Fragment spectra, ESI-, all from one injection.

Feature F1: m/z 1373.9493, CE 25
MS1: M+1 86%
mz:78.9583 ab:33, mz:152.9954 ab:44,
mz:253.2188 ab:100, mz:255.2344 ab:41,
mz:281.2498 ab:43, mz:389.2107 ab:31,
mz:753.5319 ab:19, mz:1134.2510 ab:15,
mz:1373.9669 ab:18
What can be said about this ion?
A weak lead: CL 66:4, C75H138O17P2, [M-H]-. The selected precursor is its M+2 isotope peak. Retention time: 16.7 min.

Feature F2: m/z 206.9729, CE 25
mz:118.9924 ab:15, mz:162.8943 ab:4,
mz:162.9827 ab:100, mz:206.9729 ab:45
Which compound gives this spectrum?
Likely inorganic or metal-containing ion. Retention time: 16.7 min.

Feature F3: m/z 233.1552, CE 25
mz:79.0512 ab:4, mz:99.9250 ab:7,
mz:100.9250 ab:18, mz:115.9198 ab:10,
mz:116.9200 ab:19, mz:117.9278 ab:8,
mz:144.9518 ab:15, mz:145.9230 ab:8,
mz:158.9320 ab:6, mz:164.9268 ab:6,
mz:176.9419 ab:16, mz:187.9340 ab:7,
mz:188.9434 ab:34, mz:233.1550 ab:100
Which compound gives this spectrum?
Likely inorganic or metal-containing ion. The spectrum may be mixed. Retention time: 16.7 min.

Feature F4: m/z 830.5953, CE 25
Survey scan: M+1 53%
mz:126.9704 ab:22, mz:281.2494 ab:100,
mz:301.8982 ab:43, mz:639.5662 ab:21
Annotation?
Probably PC 36:2, C44H84NO8P, as [M+HCOO]-. Retention time: 16.8 min.
Peaks:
281.2494 = C18H33O2-

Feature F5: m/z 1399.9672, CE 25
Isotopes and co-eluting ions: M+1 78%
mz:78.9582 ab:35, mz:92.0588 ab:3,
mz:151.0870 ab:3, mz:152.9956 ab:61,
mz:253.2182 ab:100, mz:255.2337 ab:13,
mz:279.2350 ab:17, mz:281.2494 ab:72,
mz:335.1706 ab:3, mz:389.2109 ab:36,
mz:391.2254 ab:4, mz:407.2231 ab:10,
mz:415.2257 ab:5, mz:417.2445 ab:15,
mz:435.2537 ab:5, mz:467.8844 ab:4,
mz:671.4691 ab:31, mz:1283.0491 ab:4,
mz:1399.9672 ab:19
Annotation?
Ion formula probably C77H141O17P2-. A better scan would help confirm this. Retention time: 16.8 min.
Peaks:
1399.9672 = precursor
435.2537 = C21H40O7P-
417.2445 = C28H33O3-
415.2257 = C21H36O6P-
407.2231 = C26H31O4-
389.2109 = C19H34O6P-
281.2494 = C18H33O2-
255.2337 = C16H31O2-
253.2182 = C16H29O2-
152.9956 = C3H6O5P-

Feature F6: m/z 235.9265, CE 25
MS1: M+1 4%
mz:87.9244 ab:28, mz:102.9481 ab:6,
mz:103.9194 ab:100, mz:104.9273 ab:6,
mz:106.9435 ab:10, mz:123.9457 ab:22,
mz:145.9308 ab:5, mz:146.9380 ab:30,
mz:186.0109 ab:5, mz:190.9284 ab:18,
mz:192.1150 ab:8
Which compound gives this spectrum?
Likely inorganic or metal-containing ion. Retention time: 16.8 min.

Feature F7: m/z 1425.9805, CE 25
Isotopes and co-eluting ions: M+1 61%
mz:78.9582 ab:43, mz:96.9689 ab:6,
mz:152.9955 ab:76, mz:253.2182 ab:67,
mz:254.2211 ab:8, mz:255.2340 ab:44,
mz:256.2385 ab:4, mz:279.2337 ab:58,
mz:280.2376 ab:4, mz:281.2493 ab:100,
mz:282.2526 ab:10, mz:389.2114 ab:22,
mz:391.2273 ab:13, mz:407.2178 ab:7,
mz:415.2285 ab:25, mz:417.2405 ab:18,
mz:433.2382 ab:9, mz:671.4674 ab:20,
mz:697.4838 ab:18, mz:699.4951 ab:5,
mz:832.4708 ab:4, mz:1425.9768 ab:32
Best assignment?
Ion formula probably C79H143O17P2-. Class: Glycerophospholipids. Retention time: 16.8 min.
Peaks:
1425.9768 = precursor
433.2382 = C21H38O7P-
415.2285 = C28H31O3-
391.2273 = C19H36O6P-
389.2114 = C19H34O6P-
281.2493 = C18H33O2-
279.2337 = C18H31O2-
255.2340 = C16H31O2-
253.2182 = C16H29O2-
152.9955 = C3H6O5P-

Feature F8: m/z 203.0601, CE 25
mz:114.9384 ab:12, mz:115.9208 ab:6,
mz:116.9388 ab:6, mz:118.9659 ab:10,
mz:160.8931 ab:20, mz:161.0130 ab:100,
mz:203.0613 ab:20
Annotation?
Tentative formulas, best first: C8H12ClN2O2- (51% of fragment height). Precursor loses C3H6 to 161.0130. Retention time: 16.8 min.

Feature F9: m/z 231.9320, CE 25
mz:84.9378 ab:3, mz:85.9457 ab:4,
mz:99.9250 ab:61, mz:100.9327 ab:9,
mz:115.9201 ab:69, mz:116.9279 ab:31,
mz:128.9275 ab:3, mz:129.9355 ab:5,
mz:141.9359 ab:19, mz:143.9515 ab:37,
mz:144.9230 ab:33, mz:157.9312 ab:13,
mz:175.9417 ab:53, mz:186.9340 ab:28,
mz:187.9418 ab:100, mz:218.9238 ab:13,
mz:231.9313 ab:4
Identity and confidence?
Likely inorganic or metal-containing ion. Retention time: 16.8 min.

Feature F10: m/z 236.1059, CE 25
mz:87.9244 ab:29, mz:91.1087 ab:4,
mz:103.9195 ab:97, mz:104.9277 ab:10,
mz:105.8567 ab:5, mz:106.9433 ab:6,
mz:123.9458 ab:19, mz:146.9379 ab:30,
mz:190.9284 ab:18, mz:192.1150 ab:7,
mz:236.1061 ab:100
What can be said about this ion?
Likely inorganic or metal-containing ion. The spectrum may be mixed. Retention time: 16.8 min.

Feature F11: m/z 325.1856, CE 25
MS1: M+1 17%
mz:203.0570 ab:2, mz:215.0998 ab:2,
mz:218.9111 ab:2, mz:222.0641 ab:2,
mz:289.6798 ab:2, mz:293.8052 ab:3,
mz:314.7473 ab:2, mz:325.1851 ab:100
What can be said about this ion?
Ion formula probably C20H26N2P-. May be an in-source fragment. Retention time: 16.8 min.

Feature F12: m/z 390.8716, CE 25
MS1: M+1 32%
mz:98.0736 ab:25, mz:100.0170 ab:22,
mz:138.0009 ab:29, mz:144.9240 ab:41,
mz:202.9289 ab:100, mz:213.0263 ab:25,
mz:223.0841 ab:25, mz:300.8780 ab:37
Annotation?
Likely inorganic or metal-containing ion. A better scan would help confirm this. Retention time: 16.8 min.

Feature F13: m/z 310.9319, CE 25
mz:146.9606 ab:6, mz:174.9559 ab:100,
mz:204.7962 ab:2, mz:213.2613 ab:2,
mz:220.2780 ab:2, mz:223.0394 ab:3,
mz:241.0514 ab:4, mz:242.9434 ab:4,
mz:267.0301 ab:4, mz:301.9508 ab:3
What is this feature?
Likely inorganic or metal-containing ion. The spectrum may be mixed. Retention time: 16.9 min.

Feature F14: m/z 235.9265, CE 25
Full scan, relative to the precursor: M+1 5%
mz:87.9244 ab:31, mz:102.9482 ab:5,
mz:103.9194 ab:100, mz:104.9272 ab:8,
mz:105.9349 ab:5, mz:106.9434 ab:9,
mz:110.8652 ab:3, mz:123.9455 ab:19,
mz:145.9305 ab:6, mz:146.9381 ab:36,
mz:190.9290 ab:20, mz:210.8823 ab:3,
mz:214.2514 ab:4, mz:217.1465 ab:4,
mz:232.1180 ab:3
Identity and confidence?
Likely inorganic or metal-containing ion. Retention time: 16.9 min.

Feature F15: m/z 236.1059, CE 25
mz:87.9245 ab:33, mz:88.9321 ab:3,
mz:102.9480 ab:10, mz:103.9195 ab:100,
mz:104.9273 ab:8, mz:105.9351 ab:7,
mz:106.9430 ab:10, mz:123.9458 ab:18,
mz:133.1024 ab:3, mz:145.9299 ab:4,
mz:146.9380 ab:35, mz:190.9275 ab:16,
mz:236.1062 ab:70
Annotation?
Likely inorganic or metal-containing ion. The spectrum may be mixed. Retention time: 16.9 min.

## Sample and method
Organism: Homo sapiens
MS platform: ABI Sciex 6600 TripleTOF
Run details: strain: PLC/PRF/5 (PLC) hepatocellular carcinoma cell line; genotype: wild type; material: Cultured cells; chromatography: HILIC; ACQUITY UPLC BEH Amide (100 x 2.1mm,1.7um)
Title: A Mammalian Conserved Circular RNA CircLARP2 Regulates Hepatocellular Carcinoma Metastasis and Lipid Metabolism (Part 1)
